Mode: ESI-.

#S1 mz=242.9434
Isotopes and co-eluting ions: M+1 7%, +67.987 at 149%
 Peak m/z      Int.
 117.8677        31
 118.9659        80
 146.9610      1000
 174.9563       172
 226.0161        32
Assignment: Likely inorganic or metal-containing ion. A better scan would help confirm this. Retention 289 s. Collision energy 30.

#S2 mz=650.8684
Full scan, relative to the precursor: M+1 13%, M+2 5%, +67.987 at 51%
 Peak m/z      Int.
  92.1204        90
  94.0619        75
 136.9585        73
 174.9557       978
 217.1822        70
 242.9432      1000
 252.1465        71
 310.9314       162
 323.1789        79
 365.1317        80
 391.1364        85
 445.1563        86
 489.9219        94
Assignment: Likely inorganic or metal-containing ion. A better scan would help confirm this. Retention 289 s. Collision energy 30.

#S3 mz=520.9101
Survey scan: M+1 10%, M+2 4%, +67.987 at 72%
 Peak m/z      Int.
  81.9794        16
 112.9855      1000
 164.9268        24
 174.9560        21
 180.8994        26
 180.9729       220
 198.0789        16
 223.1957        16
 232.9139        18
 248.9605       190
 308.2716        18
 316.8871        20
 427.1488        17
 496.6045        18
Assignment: Likely inorganic or metal-containing ion. Retention 289 s. Collision energy 30.

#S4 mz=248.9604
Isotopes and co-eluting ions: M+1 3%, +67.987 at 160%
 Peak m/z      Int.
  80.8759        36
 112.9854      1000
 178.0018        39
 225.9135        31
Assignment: Likely inorganic or metal-containing ion. Retention 290 s. Collision energy 30.

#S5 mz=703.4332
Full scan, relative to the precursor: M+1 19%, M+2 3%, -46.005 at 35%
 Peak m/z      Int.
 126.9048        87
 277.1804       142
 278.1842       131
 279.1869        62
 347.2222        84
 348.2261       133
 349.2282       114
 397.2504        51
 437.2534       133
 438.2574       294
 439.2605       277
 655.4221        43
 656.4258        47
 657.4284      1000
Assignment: Losses from the precursor: CH2O2 to 657.4284. Best ion formula, uncertain: C40H61O10-. The selected precursor is its M+2 isotope peak. Retention 290 s. Collision energy 30.

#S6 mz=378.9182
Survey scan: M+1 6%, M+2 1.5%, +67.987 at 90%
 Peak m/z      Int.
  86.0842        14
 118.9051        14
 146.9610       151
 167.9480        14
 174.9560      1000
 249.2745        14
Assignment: Likely inorganic or metal-containing ion. Retention 290 s. Collision energy 30.

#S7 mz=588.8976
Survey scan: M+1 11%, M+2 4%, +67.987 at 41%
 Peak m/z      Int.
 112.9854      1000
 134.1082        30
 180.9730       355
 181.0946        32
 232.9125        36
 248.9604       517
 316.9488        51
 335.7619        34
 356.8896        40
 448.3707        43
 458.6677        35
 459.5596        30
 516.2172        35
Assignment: Likely inorganic or metal-containing ion. Retention 290 s. Collision energy 30.

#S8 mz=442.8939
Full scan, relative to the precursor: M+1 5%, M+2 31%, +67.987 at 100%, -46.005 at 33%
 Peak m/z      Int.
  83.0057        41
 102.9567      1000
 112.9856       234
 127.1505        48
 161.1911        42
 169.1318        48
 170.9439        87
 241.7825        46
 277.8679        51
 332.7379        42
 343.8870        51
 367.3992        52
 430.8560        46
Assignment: Likely inorganic or metal-containing ion. Retention 291 s. Collision energy 30.

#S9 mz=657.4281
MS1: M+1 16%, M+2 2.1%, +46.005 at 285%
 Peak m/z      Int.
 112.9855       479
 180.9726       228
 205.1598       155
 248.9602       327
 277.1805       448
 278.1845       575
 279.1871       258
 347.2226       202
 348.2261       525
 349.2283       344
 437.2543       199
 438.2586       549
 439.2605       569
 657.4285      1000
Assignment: Best ion formula, uncertain: C39H59O8-. The selected precursor is its M+2 isotope peak. Retention 291 s. Collision energy 30.

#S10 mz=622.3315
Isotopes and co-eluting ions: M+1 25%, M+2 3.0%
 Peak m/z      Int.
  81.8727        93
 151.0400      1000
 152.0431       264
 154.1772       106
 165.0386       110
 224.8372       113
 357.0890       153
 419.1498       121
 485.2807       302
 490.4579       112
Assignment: Best ion formula, uncertain: C33H49O11-. The selected precursor is its M+1 isotope peak. Retention 292 s. Collision energy 30.

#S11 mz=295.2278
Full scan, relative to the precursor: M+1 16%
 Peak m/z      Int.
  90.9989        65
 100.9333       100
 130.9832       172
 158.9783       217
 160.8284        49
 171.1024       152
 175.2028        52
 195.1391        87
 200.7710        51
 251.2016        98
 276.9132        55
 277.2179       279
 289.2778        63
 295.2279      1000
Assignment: Losses from the precursor: H2O to 277.2179. Fragment formulas: 277.2179 C18H29O2-, 251.2016 C16H27O2-, 195.1391 C12H19O2-, 171.1024 C9H15O3-. Ion formula C18H31O3-; adduct and structure open. Retention 292 s. Collision energy 30.

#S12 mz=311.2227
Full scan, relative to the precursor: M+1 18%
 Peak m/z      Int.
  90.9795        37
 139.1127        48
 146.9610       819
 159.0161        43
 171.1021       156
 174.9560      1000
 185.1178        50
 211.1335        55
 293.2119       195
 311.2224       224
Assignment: Losses from the precursor: H2O to 293.2119. Best ion formula, uncertain: C18H31O4-. Much of the strong signal is not assigned to this ion. Retention 292 s. Collision energy 30.

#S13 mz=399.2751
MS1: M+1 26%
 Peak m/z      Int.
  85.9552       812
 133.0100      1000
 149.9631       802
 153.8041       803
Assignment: Best ion formula, uncertain: C22H39O6-. Much of the strong signal is not assigned to this ion. Retention 293 s. Collision energy 30.

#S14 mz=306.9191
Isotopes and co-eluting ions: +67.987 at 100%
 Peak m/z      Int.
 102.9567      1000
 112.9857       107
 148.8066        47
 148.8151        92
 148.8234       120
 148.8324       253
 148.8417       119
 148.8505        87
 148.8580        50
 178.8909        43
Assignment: Likely inorganic or metal-containing ion. Retention 293 s. Collision energy 30.

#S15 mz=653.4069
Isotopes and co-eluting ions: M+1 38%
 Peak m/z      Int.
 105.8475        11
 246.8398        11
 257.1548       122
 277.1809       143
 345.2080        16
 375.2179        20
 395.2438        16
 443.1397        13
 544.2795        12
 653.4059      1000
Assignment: Fragments: 395.2438 C22H35O6-, 375.2179 C22H31O5-, 277.1809 C17H25O3-, 257.1548 C17H21O2-. Ion C39H57O8-, likely [M-H]- of C39H58O8; structure open. Retention 293 s. Collision energy 30.
Chance of each structure for C39H58O8 [M-H]-: CC(C)(C)c1cc(C=CC(=O)OCC(CO)(CO)COC(=O)CCc2cc(C(C)(C)C)c(O)c(C(C)(C)C)c2)cc(C(C)(C)C)c1O (in silico): 21%; other: 79%

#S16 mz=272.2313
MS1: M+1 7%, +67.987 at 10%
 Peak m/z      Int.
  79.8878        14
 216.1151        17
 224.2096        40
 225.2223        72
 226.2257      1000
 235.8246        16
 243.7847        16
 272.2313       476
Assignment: Losses from the precursor: CH2O2 to 226.2257. Ion formula C16H31O3-; adduct and structure open. The selected precursor is its M+1 isotope peak. Retention 293 s. Collision energy 30.

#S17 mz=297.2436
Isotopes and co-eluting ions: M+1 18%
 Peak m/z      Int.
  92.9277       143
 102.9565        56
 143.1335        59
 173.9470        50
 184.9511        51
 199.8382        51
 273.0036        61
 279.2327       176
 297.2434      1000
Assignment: Losses from the precursor: H2O to 279.2327. Ion formula C18H33O3-; adduct and structure open. Retention 294 s. Collision energy 30.

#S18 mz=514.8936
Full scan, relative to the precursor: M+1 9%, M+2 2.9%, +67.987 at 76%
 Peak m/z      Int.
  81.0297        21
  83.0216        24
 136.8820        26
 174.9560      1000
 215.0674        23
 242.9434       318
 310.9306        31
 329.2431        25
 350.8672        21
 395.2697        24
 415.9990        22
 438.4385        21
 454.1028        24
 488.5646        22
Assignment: Likely inorganic or metal-containing ion. Retention 294 s. Collision energy 30.

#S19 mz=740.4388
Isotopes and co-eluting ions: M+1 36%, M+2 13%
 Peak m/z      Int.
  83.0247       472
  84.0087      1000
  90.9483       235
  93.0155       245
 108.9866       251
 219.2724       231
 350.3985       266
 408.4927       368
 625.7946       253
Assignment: Formula: undetermined. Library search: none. Retention 294 s. Collision energy 30.

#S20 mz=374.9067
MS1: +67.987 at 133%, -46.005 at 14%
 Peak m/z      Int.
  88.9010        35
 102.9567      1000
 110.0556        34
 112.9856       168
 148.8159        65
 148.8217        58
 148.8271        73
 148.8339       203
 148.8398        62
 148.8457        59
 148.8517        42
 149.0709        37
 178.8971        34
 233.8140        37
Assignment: Likely inorganic or metal-containing ion. Retention 294 s. Collision energy 30.

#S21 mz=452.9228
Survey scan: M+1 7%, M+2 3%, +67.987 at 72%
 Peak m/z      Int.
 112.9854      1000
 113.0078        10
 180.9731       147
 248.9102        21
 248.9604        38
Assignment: Likely inorganic or metal-containing ion. Retention 295 s. Collision energy 30.

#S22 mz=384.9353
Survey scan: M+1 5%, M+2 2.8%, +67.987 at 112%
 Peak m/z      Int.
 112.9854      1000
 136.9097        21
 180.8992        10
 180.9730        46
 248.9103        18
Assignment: Likely salt cluster ion: C6O6F9Na2-. Retention 295 s. Collision energy 30.

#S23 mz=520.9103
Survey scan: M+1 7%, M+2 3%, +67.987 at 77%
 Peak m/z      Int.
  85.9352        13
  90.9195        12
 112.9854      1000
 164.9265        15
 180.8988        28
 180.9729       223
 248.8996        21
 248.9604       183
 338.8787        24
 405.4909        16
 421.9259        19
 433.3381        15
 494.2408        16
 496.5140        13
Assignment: Likely inorganic or metal-containing ion. Retention 295 s. Collision energy 30.

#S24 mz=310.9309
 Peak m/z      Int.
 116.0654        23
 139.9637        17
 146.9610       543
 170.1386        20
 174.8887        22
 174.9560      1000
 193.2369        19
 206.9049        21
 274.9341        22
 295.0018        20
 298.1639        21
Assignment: Likely inorganic or metal-containing ion. The spectrum may be mixed. Retention 296 s. Collision energy 30.

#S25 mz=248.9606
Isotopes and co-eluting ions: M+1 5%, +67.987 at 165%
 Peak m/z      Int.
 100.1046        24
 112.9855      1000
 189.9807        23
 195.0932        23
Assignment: Likely inorganic or metal-containing ion. Retention 297 s. Collision energy 30.

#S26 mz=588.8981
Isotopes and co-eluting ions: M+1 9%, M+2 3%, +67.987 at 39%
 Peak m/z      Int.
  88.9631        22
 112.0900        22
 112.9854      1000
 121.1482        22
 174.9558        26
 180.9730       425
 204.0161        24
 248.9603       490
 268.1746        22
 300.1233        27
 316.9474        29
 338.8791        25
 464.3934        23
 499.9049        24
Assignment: Likely inorganic or metal-containing ion. Retention 297 s. Collision energy 30.

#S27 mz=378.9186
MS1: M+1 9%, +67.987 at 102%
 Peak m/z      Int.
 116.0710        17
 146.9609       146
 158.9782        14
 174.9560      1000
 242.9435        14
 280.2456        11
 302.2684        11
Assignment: Likely inorganic or metal-containing ion. Retention 297 s. Collision energy 30.

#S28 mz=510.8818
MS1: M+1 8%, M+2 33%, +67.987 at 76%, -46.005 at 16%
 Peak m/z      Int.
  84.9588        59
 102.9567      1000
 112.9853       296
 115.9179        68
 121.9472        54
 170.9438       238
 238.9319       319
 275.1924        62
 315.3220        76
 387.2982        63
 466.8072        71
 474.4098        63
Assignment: Likely inorganic or metal-containing ion. Retention 298 s. Collision energy 30.

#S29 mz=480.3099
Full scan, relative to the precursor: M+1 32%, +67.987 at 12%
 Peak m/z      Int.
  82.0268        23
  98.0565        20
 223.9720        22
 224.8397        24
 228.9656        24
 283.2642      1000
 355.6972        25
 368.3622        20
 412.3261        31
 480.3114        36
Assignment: Probably LPE 18:0, C23H48NO7P, as [M-H]-. Retention 298 s. Collision energy 30.

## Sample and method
Species: Helicoverpa armigera
Acquired on: Thermo Fusion Tribrid Orbitrap
Study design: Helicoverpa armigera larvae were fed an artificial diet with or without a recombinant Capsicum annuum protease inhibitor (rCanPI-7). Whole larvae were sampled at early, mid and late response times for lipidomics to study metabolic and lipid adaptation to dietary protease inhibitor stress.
Method: negative mode
Material: whole larvae
Medium: artificial diet
Time: mid response (12-24 h)
Treatment: artificial diet (control)
Project: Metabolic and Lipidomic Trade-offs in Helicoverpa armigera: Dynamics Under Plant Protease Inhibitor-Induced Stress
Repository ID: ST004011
